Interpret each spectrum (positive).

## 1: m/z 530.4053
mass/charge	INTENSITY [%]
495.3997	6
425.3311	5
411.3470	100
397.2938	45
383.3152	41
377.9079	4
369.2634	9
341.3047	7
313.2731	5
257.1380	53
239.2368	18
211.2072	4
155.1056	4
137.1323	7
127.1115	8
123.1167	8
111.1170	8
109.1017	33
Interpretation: Fragments with one fitting formula: 137.1323 C10H17+, 127.1115 C8H15O+, 123.1167 C9H15+, 111.1170 C8H15+. Retention 482 s.

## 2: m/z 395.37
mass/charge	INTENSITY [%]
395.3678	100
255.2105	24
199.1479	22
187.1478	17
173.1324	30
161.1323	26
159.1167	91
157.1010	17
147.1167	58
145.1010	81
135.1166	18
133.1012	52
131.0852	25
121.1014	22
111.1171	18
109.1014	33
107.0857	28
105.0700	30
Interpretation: Fragments with one fitting formula: 173.1324 C13H17+, 161.1323 C12H17+, 159.1167 C12H15+, 157.1010 C12H13+, 147.1167 C11H15+, 145.1010 C11H13+, 135.1166 C10H15+, 133.1012 C10H13+, 131.0852 C10H11+, 111.1171 C8H15+, 109.1014 C8H13+, 107.0857 C8H11+, 105.0700 C8H9+. Retention 482 s.

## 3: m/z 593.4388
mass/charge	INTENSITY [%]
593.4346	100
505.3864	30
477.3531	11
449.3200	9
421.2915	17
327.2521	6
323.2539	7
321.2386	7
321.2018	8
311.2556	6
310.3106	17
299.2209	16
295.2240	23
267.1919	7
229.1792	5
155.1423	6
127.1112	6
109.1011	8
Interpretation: Fragments with one fitting formula: 127.1112 C8H15O+, 109.1011 C8H13+. Retention 483 s.

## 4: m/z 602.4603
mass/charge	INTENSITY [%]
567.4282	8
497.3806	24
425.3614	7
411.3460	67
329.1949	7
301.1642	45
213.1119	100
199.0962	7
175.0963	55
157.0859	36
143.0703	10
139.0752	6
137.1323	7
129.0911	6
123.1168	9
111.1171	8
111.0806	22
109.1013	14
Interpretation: Fragments with one fitting formula: 157.0859 C8H13O3+, 143.0703 C7H11O3+, 137.1323 C10H17+, 129.0911 C7H13O2+, 123.1168 C9H15+, 111.1171 C8H15+, 111.0806 C7H11O+, 109.1013 C8H13+. Retention 485 s.

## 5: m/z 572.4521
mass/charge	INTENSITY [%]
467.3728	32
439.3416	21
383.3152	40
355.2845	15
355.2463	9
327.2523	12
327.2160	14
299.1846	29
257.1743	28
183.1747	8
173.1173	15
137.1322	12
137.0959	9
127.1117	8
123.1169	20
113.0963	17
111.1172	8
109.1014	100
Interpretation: Fragments with one fitting formula: 173.1173 C9H17O3+, 137.1322 C10H17+, 137.0959 C9H13O+, 127.1117 C8H15O+, 123.1169 C9H15+, 113.0963 C7H13O+, 111.1172 C8H15+, 109.1014 C8H13+. Retention 485 s.

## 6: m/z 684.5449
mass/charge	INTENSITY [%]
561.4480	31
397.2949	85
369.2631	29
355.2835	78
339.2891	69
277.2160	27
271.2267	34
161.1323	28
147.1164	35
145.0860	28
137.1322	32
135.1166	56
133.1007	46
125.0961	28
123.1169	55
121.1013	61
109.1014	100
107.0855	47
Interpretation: Fragments with one fitting formula: 161.1323 C12H17+, 147.1164 C11H15+, 145.0860 C7H13O3+, 137.1322 C10H17+, 135.1166 C10H15+, 133.1007 C10H13+, 125.0961 C8H13O+, 123.1169 C9H15+, 109.1014 C8H13+, 107.0855 C8H11+. Retention 485 s.

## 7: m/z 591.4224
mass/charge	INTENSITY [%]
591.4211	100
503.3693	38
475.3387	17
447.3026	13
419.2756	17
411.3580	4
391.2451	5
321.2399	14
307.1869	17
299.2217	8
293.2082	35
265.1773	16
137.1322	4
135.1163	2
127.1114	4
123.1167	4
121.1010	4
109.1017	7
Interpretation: Fragments with one fitting formula: 137.1322 C10H17+, 135.1163 C10H15+, 127.1114 C8H15O+, 123.1167 C9H15+, 109.1017 C8H13+. Retention 485 s.

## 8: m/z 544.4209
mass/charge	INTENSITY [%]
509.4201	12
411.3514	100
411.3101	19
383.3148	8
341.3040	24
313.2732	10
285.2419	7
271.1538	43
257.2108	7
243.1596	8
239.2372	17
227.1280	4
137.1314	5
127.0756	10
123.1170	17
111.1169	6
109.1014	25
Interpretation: Fragments with one fitting formula: 127.0756 C7H11O2+, 123.1170 C9H15+, 111.1169 C8H15+, 109.1014 C8H13+. Retention 486 s.

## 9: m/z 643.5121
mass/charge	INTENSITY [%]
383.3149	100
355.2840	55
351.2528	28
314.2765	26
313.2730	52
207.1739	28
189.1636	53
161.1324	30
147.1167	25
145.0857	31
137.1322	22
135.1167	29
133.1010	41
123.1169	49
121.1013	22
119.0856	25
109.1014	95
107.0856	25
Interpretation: Fragments with one fitting formula: 161.1324 C12H17+, 147.1167 C11H15+, 145.0857 C7H13O3+, 137.1322 C10H17+, 135.1167 C10H15+, 133.1010 C10H13+, 123.1169 C9H15+, 119.0856 C9H11+, 109.1014 C8H13+, 107.0856 C8H11+. Retention 486 s.

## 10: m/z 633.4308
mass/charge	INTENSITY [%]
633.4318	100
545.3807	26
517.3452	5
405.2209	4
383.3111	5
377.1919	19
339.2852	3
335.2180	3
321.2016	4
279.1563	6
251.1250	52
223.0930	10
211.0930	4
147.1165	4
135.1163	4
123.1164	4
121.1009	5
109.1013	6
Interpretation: Fragments with one fitting formula: 147.1165 C11H15+, 135.1163 C10H15+, 123.1164 C9H15+, 109.1013 C8H13+. Retention 487 s.

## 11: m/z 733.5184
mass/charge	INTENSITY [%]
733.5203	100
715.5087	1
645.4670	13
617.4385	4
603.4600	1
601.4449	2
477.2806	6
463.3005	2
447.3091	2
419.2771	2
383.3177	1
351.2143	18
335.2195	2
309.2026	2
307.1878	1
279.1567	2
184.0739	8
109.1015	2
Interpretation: Fragments with one fitting formula: 109.1015 C8H13+. Retention 487 s.

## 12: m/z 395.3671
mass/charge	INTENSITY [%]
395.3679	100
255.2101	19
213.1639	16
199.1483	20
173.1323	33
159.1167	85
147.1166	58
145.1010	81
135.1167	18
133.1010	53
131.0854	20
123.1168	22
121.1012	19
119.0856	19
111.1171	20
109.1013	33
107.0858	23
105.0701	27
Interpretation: Fragments with one fitting formula: 173.1323 C13H17+, 159.1167 C12H15+, 147.1166 C11H15+, 145.1010 C11H13+, 135.1167 C10H15+, 133.1010 C10H13+, 131.0854 C10H11+, 123.1168 C9H15+, 119.0856 C9H11+, 111.1171 C8H15+, 109.1013 C8H13+, 107.0858 C8H11+, 105.0701 C8H9+. Retention 488 s.

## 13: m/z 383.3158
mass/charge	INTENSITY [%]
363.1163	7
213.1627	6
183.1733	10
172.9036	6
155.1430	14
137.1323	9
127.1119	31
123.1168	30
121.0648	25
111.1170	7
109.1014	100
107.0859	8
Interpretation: Fragments with one fitting formula: 155.1430 C10H19O+, 137.1323 C10H17+, 127.1119 C8H15O+, 123.1168 C9H15+, 121.0648 C8H9O+, 111.1170 C8H15+, 109.1014 C8H13+, 107.0859 C8H11+. Retention 488 s.

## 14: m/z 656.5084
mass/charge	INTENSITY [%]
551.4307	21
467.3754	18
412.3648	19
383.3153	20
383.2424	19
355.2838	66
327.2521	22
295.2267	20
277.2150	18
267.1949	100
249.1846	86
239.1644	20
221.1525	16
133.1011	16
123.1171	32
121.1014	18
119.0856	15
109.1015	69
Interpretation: Fragments with one fitting formula: 133.1011 C10H13+, 123.1171 C9H15+, 119.0856 C9H11+, 109.1015 C8H13+. Retention 489 s.

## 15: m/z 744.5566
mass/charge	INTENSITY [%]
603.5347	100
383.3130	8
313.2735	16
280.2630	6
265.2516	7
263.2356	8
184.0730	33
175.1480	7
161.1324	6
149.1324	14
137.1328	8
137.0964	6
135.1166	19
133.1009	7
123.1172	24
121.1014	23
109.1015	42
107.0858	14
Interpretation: Fragments with one fitting formula: 161.1324 C12H17+, 149.1324 C11H17+, 137.1328 C10H17+, 137.0964 C9H13O+, 135.1166 C10H15+, 133.1009 C10H13+, 123.1172 C9H15+, 109.1015 C8H13+, 107.0858 C8H11+. Retention 490 s.

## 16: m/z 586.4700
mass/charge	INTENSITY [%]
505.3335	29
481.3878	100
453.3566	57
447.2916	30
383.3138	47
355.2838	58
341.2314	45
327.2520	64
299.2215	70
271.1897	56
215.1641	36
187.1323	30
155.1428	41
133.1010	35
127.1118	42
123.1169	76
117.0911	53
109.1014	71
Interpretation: Fragments with one fitting formula: 155.1428 C10H19O+, 133.1010 C10H13+, 127.1118 C8H15O+, 123.1169 C9H15+, 117.0911 C6H13O2+, 109.1014 C8H13+. Retention 490 s.

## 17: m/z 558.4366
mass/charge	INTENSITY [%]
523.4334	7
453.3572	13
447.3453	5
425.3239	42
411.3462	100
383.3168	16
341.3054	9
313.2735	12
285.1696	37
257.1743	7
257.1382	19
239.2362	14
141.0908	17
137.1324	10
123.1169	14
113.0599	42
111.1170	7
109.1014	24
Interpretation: Fragments with one fitting formula: 141.0908 C8H13O2+, 137.1324 C10H17+, 123.1169 C9H15+, 113.0599 C6H9O2+, 111.1170 C8H15+, 109.1014 C8H13+. Retention 490 s.

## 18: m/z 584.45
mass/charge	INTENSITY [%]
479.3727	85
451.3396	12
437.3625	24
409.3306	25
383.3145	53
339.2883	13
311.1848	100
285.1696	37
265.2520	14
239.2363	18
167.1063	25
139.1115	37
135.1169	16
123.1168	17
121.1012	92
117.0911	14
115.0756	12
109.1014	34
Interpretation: Fragments with one fitting formula: 139.1115 C9H15O+, 135.1169 C10H15+, 123.1168 C9H15+, 117.0911 C6H13O2+, 115.0756 C6H11O2+, 109.1014 C8H13+. Retention 490 s.

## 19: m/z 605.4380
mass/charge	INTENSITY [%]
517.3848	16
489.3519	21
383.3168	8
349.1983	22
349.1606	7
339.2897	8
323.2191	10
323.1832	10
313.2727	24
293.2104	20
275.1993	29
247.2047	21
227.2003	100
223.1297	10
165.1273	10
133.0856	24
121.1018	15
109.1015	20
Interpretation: Fragments with one fitting formula: 165.1273 C11H17O+, 133.0856 C6H13O3+, 109.1015 C8H13+. Often a marker: 133.0856 (polyethylene glycol unit); isomers are possible. Retention 491 s.

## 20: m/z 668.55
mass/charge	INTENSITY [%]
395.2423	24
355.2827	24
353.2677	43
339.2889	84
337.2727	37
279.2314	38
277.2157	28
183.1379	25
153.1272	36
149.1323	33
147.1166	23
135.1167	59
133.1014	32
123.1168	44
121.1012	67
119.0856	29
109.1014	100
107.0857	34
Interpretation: Fragments with one fitting formula: 153.1272 C10H17O+, 149.1323 C11H17+, 147.1166 C11H15+, 135.1167 C10H15+, 133.1014 C10H13+, 123.1168 C9H15+, 119.0856 C9H11+, 109.1014 C8H13+, 107.0857 C8H11+. Retention 491 s.

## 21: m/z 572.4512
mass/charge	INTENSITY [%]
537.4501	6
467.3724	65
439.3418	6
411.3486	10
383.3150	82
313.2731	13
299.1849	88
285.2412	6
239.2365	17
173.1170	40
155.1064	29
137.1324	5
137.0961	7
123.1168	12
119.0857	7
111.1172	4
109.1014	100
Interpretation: Fragments with one fitting formula: 173.1170 C9H17O3+, 155.1064 C9H15O2+, 137.1324 C10H17+, 137.0961 C9H13O+, 123.1168 C9H15+, 119.0857 C9H11+, 109.1014 C8H13+. Retention 491 s.

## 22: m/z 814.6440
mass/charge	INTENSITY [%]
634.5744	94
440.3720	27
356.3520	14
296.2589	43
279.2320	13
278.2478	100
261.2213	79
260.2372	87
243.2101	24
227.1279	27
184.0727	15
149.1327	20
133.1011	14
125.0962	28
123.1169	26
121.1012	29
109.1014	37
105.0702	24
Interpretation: Fragments with one fitting formula: 149.1327 C11H17+, 133.1011 C10H13+, 125.0962 C8H13O+, 123.1169 C9H15+, 109.1014 C8H13+, 105.0702 C8H9+. Retention 491 s.

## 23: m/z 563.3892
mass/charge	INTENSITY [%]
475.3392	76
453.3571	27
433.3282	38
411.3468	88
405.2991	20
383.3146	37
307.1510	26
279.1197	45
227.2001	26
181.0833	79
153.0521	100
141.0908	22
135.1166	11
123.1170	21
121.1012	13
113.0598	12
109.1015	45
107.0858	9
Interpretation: Fragments with one fitting formula: 141.0908 C8H13O2+, 135.1166 C10H15+, 123.1170 C9H15+, 113.0598 C6H9O2+, 109.1015 C8H13+, 107.0858 C8H11+. Retention 492 s.

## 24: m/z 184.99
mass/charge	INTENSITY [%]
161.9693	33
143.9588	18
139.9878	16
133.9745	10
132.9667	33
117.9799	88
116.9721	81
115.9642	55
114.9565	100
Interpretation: Likely inorganic or metal-containing ion. Retention 492 s.

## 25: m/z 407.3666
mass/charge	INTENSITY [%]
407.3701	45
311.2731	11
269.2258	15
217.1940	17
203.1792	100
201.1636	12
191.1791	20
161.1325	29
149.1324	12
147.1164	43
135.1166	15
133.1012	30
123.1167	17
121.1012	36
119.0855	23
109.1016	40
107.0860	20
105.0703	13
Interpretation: Fragments with one fitting formula: 161.1325 C12H17+, 149.1324 C11H17+, 147.1164 C11H15+, 135.1166 C10H15+, 133.1012 C10H13+, 123.1167 C9H15+, 119.0855 C9H11+, 109.1016 C8H13+, 107.0860 C8H11+, 105.0703 C8H9+. Retention 493 s.

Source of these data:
The study covers: Homo sapiens, Felis catus
Instrument: qExactive
Study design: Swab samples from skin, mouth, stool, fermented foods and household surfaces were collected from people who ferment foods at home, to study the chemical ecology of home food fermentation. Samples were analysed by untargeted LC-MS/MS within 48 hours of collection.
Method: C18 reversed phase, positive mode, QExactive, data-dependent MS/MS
Extract: 70% methanol swab extract
Study: Fermentation Festival Samples GNPS
MassIVE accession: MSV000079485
